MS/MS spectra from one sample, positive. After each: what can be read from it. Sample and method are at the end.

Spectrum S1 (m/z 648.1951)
52.917 / 5
101.060 / 6 "C5H9O2+"
131.049 / 16 "C9H7O+"
137.060 / 100 "C8H9O2+"
138.063 / 14
145.065 / 15 "C10H9O+"
148.106 / 5
163.075 / 47 "C10H11O2+"
164.941 / 6
176.153 / 6
177.091 / 85 "C11H13O2+"
179.070 / 13 "C10H11O3+"
181.950 / 6
184.068 / 6
193.868 / 6
207.102 / 8 "C12H15O3+"
221.116 / 5 "C13H17O3+"
248.255 / 6
258.886 / 7
357.170 / 27 "C21H25O5+"
358.903 / 7
465.558 / 7
ID: Best ion formula, uncertain: C27H38NO15S+. Estimated probability 0.51. Retention 2.8 min.

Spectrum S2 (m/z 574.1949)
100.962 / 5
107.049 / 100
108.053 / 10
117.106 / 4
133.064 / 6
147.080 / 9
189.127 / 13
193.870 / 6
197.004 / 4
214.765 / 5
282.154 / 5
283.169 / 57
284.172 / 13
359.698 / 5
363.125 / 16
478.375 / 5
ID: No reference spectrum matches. No formula scored well. Low-mass fragments fit 133.064 C9H9O+, 107.049 C7H7O+. Retention 3.3 min.

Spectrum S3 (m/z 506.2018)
80.929 / 6
95.099 / 7
98.893 / 6
99.970 / 6
107.049 / 12 "C7H7O+"
113.023 / 7 "C5H5O3+"
121.065 / 48 "C8H9O+"
128.954 / 8
142.049 / 6
146.884 / 7
147.080 / 83 "C10H11O+"
149.060 / 100 "C9H9O2+"
150.063 / 8
198.874 / 8
280.314 / 7
295.132 / 38 "C19H19O3+"
300.778 / 7
ID: Best ion formula, uncertain: C25H32NO10+. Estimated probability 0.66. Retention 3.4 min.

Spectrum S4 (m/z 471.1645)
59.050 / 5 "C3H7O+"
85.029 / 7 "C4H5O2+"
107.049 / 14 "C7H7O+"
121.065 / 89 "C8H9O+"
122.068 / 6
141.018 / 9 "C6H5O4+"
147.080 / 79 "C10H11O+"
148.084 / 8
149.059 / 89 "C9H9O2+"
150.063 / 7
295.132 / 100 "C19H19O3+ (C6H8O6 lost)"
296.136 / 27
297.138 / 4
ID: Best ion formula, uncertain: C25H27O9+. Estimated probability 0.53. Retention 3.5 min.

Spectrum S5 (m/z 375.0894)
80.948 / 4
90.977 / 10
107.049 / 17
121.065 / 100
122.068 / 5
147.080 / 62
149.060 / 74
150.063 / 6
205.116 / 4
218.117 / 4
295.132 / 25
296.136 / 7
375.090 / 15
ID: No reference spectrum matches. Tentative formulas, best first: C19H19O6S+ 0.82. Top candidate: [M+H]+ of C19H18O6S. If C19H19O6S+: fragment formulas: 295.132 C19H19O3+, 149.060 C9H9O2+, 147.080 C10H11O+, 121.065 C8H9O+, 107.049 C7H7O+. Neutral losses: SO3 to 295.132. Retention 3.6 min.

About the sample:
Source: Homo sapiens
Instrument: Q Exactive
Sample metadata: material: blood plasma
Data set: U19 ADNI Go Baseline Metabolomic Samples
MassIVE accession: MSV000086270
